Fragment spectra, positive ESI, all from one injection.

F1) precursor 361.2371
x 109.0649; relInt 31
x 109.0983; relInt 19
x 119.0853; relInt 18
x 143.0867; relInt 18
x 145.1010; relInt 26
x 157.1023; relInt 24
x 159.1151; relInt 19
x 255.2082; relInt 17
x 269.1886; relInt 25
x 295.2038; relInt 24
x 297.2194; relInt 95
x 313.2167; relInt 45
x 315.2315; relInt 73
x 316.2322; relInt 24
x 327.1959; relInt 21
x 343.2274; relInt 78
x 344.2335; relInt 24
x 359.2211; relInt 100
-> C22H33O4+; most likely C22H32O4 as [M+H]+. No structure assigned. tR 210 s.

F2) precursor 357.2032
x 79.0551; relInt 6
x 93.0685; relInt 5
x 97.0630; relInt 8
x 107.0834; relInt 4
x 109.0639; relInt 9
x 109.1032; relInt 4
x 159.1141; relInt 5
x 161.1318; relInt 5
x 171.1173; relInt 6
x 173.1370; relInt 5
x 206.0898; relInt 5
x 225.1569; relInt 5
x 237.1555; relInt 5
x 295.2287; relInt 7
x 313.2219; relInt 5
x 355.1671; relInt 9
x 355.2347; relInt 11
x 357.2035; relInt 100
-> By mass alone: 161.1318 C12H17+, 93.0685 C7H9+. tR 210 s.

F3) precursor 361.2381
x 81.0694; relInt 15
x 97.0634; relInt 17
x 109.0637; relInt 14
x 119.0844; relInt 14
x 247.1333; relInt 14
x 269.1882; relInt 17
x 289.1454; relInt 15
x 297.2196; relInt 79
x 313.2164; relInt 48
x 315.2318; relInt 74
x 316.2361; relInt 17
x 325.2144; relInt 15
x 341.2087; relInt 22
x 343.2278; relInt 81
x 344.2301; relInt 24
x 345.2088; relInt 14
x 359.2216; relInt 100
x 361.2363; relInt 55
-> C22H33O4+; most likely C22H32O4 as [M+H]+. No structure assigned. tR 210 s.

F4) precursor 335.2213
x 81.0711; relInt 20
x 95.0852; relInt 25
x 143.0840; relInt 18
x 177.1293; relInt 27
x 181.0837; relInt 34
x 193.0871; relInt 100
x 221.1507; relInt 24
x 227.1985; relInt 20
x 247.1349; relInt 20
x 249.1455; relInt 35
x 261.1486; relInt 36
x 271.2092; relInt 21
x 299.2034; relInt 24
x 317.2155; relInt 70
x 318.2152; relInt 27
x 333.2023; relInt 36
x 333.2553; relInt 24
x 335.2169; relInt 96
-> C20H31O4+; most likely C20H30O4 as [M+H]+. No structure assigned. tR 211 s.

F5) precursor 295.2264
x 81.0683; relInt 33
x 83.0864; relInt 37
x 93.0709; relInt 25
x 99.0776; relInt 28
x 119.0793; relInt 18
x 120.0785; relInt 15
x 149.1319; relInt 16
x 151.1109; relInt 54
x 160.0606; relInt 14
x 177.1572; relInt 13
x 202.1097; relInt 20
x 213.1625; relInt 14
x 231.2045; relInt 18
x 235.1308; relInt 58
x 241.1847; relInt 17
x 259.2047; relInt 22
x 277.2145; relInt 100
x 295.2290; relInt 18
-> Composition C18H31O3+; not identified further. tR 211 s.

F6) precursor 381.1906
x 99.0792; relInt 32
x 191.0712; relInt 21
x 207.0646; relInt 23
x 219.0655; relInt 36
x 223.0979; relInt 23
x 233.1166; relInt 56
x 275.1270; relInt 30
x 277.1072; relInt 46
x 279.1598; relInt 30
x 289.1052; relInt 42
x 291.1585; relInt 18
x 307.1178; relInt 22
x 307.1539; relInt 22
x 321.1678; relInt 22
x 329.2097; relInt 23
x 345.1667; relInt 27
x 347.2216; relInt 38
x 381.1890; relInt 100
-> Best ion formula, uncertain: C20H29O7+. tR 211 s.

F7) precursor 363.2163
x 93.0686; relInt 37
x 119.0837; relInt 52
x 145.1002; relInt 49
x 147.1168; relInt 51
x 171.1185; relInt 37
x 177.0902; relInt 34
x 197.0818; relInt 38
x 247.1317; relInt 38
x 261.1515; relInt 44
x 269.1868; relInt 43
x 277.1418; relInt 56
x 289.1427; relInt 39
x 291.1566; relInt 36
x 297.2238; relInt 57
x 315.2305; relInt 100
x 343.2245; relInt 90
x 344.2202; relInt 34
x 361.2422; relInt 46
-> C21H31O5+; most likely C21H30O5 as [M+H]+. No structure assigned. tR 211 s.

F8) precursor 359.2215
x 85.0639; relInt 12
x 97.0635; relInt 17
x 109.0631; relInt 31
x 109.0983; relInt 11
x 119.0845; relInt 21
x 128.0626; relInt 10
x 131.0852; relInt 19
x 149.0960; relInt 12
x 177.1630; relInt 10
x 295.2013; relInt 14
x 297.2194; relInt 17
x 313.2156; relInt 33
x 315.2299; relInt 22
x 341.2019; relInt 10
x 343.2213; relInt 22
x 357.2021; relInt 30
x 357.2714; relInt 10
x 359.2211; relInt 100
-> C22H31O4+; most likely C22H30O4 as [M+H]+. No structure assigned. tR 212 s.

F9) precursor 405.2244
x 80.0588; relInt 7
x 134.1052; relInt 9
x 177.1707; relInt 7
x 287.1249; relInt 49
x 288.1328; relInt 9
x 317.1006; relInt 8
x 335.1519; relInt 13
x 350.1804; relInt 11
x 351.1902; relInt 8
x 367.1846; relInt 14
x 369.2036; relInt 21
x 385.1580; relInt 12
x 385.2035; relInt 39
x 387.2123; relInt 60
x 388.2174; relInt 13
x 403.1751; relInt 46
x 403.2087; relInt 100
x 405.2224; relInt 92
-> Best ion formula, uncertain: C21H34NaO6+. tR 212 s.

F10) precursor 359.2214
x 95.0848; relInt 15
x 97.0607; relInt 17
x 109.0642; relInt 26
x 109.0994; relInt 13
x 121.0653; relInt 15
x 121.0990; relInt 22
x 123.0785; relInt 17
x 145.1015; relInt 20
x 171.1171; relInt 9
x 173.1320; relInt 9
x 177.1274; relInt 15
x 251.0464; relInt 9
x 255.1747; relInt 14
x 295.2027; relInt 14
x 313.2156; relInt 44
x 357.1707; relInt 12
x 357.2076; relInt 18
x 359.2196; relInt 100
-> Composition C22H31O4+; not identified further. A better scan would help confirm this. tR 212 s.

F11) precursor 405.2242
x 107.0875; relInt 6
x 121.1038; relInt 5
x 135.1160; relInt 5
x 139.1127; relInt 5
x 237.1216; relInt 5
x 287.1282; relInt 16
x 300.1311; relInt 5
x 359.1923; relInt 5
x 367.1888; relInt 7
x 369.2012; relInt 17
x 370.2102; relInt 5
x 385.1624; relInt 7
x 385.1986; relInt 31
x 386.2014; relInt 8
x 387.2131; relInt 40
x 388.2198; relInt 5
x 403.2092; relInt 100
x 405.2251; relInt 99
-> Mass differences fit H2O to 387.2131, 2 H2O to 369.2012. tR 212 s.

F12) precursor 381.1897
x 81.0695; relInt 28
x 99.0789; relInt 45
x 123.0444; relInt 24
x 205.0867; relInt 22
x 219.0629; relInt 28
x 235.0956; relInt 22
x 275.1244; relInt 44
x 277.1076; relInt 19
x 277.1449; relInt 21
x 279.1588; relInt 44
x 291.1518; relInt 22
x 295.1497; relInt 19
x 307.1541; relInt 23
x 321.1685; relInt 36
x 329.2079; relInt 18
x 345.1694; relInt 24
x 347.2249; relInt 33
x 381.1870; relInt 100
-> Best ion formula, uncertain: C18H30NaO7+. A better scan would help confirm this. tR 213 s.

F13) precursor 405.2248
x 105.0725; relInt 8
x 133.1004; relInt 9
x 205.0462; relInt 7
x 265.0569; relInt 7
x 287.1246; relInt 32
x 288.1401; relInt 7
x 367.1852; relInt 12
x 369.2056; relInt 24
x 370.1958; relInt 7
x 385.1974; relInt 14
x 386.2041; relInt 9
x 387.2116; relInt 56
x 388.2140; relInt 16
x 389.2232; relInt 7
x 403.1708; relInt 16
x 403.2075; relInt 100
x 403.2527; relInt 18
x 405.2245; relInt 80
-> Mass differences fit H2O to 387.2116. Candidate ion formulas, none certain: C23H33O6+ 0.85. If right, neutral C23H32O6, [M+H]+. Under C23H33O6+: main product ions: 387.2116 C23H31O5+, 369.2056 C23H29O4+, 287.1246 C17H19O4+, 133.1004 C10H13+. tR 213 s.

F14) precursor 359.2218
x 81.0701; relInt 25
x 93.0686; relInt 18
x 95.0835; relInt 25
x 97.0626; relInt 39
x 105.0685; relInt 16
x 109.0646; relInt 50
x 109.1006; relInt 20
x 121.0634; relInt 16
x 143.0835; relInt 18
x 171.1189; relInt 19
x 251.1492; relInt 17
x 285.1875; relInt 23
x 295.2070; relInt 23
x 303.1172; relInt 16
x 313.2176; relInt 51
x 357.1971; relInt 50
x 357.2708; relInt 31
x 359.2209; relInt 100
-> Composition C22H31O4+; not identified further. tR 213 s.

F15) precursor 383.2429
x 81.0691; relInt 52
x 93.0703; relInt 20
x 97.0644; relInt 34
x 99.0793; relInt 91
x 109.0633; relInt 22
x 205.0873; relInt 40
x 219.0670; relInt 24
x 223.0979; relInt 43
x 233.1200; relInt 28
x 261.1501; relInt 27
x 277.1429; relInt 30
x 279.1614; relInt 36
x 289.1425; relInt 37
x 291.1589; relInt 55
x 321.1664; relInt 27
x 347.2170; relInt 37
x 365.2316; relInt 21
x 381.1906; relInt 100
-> Best ion formula, uncertain: C21H35O6+. Another ion of the same compound would help confirm this. tR 214 s.

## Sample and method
Sample origin: Homo sapiens
Acquired on: maXis
Extract: 90% ethanol
Material: feces (swab extract)
Dataset: AMG 500 09202016
Keywords: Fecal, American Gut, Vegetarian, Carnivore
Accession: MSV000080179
